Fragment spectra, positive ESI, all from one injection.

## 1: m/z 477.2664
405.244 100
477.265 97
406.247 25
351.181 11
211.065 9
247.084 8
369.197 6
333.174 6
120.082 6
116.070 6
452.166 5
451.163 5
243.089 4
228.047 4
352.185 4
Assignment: Fragments with one fitting formula: 120.082 C8H10N+, 116.070 C5H10NO2+. RT = 249 s

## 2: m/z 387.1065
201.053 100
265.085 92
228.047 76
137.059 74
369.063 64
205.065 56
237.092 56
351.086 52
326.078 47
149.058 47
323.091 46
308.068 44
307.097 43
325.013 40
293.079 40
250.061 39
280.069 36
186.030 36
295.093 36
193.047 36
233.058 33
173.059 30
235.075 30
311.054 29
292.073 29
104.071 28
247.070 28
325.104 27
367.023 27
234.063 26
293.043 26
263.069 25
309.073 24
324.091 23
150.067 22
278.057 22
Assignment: [M+H]+ of C20H18O8; probably DCA-CC, COc1cc(C2Oc3c(OC)cc(C=CC(=O)O)cc3C2C(=O)O)ccc1O or a near isomer. Confidence 0.70. RT = 249 s.
Candidates for C20H18O8 [M+H]+, with the chance of each: DCA-CC, COc1cc(C2Oc3c(OC)cc(C=CC(=O)O)cc3C2C(=O)O)ccc1O 0.25 | COc1cc(C=C(C(=O)O)C(=Cc2ccc(O)c(OC)c2)C(=O)O)ccc1O 0.17 | COc1cc(C=C(C(=O)O)c2c(C=CC(=O)O)ccc(OC)c2O)ccc1O 0.11 | 8,5'-Diferulic acid, COc1cc(C=C(C(=O)O)c2cc(C=CC(=O)O)cc(OC)c2O)ccc1O 0.09 | COc1cc(C=C2C(=O)OC(c3ccc(O)c(OC)c3)C2C(=O)O)ccc1O 0.06 | other 0.32
Peak formulas, by exact mass: 137.059 C8H9O2+ | 173.059 C11H9O2+ | 201.053 C12H9O3+ | 205.065 C15H9O+ | 233.058 C16H9O2+ | 235.075 C16H11O2+ | 237.092 C16H13O2+ | 263.069 C17H11O3+ | 265.085 C17H13O3+ | 293.043 C17H9O5+ | 293.079 C18H13O4+ | 307.097 C19H15O4+ | 309.073 C18H13O5+ | 311.054 C17H11O6+ | 323.091 C19H15O5+ | 325.104 C19H17O5+ | 351.086 C20H15O6+

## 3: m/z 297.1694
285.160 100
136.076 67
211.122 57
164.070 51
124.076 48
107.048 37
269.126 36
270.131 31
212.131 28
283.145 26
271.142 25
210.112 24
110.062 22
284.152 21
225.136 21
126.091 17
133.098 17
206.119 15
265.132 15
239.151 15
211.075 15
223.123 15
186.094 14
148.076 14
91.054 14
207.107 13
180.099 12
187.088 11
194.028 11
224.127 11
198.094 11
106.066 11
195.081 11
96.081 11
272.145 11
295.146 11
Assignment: Fragments with one fitting formula: 106.066 C7H8N+, 96.081 C6H10N+, 91.054 C7H7+. RT = 251 s

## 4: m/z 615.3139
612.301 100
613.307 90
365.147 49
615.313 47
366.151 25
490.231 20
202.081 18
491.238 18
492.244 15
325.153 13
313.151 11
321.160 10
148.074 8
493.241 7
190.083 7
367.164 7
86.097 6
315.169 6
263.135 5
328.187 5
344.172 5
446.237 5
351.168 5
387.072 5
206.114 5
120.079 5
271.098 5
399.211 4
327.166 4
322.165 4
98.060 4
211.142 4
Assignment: C33H44N4NaO6+; most likely C33H44N4O6 as [M+Na]+. No structure assigned. RT = 251 s

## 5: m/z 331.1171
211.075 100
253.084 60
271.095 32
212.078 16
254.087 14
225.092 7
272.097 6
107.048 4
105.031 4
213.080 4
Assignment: Ion formula probably C18H19O6+. Confidence 0.70. RT = 251 s.
Candidates for C18H18O6 [M+H]+, with the chance of each: O=C(O)CCc1ccc(O)c(-c2cc(CCC(=O)O)ccc2O)c1 0.30 | O=C(O)CCc1ccc(Oc2cc(CCC(=O)O)ccc2O)cc1 0.15 | other 0.55
Peak formulas, by exact mass: 107.048 C7H7O+ | 211.075 C14H11O2+ | 225.092 C15H13O2+ | 253.084 C16H13O3+ | 271.095 C16H15O4+

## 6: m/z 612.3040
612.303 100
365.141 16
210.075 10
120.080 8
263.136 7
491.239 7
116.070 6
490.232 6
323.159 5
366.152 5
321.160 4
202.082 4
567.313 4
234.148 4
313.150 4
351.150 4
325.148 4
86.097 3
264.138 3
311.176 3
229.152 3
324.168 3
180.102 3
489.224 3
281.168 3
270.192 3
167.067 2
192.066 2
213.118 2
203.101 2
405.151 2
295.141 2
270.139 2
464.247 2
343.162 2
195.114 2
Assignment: Fragments with one fitting formula: 116.070 C5H10NO2+, 86.097 C5H12N+. RT = 252 s

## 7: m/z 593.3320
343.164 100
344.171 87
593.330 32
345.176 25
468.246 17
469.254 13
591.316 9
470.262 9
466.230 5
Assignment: C33H45N4O6+; most likely C33H44N4O6 as [M+H]+. No structure assigned. Likely class: Tetrapyrroles and derivatives. Confidence 0.88. RT = 254 s.
Candidates for C33H44N4O6 [M+H]+, with the chance of each: CCC1=C(C)C(=O)NC1CC1=NC(=Cc2[nH]c(CC3NC(=O)C(CC)C3C)c(C)c2CCC(=O)O)C(CCC(=O)O)=C1C (in silico) 0.12 | CCC=C(C)C(Cc1[nH]c(C=C2N=C(CC3NC(=O)C(C)=C3CC)C(C)=C2CCC(=O)O)c(CCC(=O)O)c1C)NC=O 0.04 | other 0.84
Peak formulas, by exact mass: 343.164 C19H23N2O4+ | 466.230 C26H32N3O5+ | 468.246 C26H34N3O5+ | 469.254 C28H37O6+ | 470.262 C26H36N3O5+ | 593.330 C33H45N4O6+ precursor

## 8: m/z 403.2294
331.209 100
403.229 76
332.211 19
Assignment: C18H36NaO8+; most likely C18H36O8 as [M+Na]+. No structure assigned. Confidence 0.85. RT = 254 s.
Candidates for C18H36O8 [M+Na]+, with the chance of each: CC(O)COC(C)COC(C)COC(C)COC(C)COCCC(=O)O 0.30 | CCC(C)COCCOCCOCCOCCOCCOCCC(=O)O 0.12 | CC(O)COC(C)COC(C)COC(C)COC(C)COC(C)C(=O)O (in silico) 0.03 | other 0.55

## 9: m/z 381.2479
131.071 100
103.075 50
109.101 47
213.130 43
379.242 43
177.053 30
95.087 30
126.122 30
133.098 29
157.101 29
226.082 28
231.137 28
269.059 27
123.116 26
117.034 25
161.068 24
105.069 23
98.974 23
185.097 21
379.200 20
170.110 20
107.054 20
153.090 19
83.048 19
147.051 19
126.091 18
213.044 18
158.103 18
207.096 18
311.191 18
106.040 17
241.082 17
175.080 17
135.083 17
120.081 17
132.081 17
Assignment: Fragments with one fitting formula: 132.081 C9H10N+, 120.081 C8H10N+, 109.101 C8H13+. RT = 257 s

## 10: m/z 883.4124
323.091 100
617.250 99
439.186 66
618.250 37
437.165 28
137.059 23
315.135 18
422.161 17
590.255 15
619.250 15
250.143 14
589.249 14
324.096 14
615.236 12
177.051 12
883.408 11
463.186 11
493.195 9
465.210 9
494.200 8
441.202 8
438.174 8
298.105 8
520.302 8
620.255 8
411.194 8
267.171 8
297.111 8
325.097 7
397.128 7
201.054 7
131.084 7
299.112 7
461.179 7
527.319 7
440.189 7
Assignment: [M+H]+ of C49H54N8O8; best candidate, uncertain: Velpatasvir, COCC1CC(c2ncc(-c3ccc4c(c3)COc3cc5c(ccc6nc(C7CCC(C)N7C(=O)C(NC(=O)OC)C(C)C)[nH]c65)cc3-4)[nH]2)N(C(=O)C(NC(=O)OC)c2ccccc2)C1. This ion alone may not settle the call. Confidence 0.59. RT = 259 s.
Peak formulas, by exact mass: 137.059 C8H9O2+ | 201.054 C12H9O3+ | 250.143 C14H20NO3+ | 267.171 C14H23N2O3+ | 883.408 C49H55N8O8+ precursor

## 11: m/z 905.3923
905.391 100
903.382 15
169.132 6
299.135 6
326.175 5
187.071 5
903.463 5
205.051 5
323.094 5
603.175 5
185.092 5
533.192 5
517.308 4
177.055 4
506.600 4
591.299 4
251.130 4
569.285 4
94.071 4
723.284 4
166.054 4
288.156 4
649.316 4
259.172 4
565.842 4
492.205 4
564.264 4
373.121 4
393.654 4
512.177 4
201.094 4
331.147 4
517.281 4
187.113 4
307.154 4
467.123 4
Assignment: Ion formula probably C49H54N8NaO8+. A better scan would help confirm this. Confidence 0.80. RT = 261 s.
Peak formulas, by exact mass: 177.055 C10H9O3+ | 185.092 C8H13N2O3+ | 251.130 C15H15N4+ | 905.391 C49H54N8NaO8+ precursor

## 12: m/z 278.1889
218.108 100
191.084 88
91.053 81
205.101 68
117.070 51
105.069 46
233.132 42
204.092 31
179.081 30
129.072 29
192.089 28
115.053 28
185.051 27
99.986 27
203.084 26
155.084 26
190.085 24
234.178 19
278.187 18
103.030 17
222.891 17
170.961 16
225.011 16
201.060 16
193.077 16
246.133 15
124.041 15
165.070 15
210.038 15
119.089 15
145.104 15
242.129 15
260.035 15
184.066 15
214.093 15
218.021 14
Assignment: Composition C20H24N+; not identified further. Some main peaks are unassigned, so the spectrum may be mixed. RT = 263 s

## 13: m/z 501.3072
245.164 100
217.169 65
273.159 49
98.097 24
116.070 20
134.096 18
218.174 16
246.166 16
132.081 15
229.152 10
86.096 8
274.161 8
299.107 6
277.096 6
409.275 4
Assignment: Fragments with one fitting formula: 132.081 C9H10N+, 116.070 C5H10NO2+, 98.097 C6H12N+, 86.096 C5H12N+. RT = 263 s

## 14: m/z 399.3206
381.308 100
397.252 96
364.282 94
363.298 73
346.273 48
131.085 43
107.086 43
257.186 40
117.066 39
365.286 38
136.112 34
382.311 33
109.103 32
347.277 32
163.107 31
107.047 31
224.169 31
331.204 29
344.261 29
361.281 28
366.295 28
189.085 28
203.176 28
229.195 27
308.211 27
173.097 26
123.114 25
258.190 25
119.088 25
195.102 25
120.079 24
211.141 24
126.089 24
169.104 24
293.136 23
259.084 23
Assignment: Precursor loses H2O + NH3 to 364.282, 2 H2O to 363.298. Fragments with one fitting formula: 136.112 C9H14N+, 107.086 C8H11+. RT = 267 s

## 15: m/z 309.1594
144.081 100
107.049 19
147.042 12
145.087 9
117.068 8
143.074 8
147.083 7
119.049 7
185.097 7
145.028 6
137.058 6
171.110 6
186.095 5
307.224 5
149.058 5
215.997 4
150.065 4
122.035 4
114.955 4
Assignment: C19H21N2O2+; most likely C19H20N2O2 as [M+H]+. No structure assigned. Likely class: Indoles and derivatives. Confidence 0.80. RT = 269 s.
Peak formulas, by exact mass: 107.049 C7H7O+ | 119.049 C8H7O+ | 144.081 C10H10N+ | 145.028 C9H5O2+ | 185.097 C13H13O+

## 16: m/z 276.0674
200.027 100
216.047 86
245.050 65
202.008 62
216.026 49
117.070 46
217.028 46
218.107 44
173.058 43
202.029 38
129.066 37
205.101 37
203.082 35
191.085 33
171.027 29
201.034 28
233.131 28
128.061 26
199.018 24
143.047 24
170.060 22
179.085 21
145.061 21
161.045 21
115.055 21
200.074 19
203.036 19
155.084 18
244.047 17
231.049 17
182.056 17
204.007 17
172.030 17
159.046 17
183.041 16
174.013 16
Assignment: Ion formula probably C14H14NO3S+. A better scan would help confirm this. Some main peaks are unassigned, so the spectrum may be mixed. RT = 270 s

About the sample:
Source: Mus musculus
Instrument: maXis
This injection: treatment: 2FL in drinking water; treatment stage: Treatment; time: day of treatment: d4; material: feces; method: C18 reverse phase, positive ESI LC-MS/MS
Tags: Metabolomics
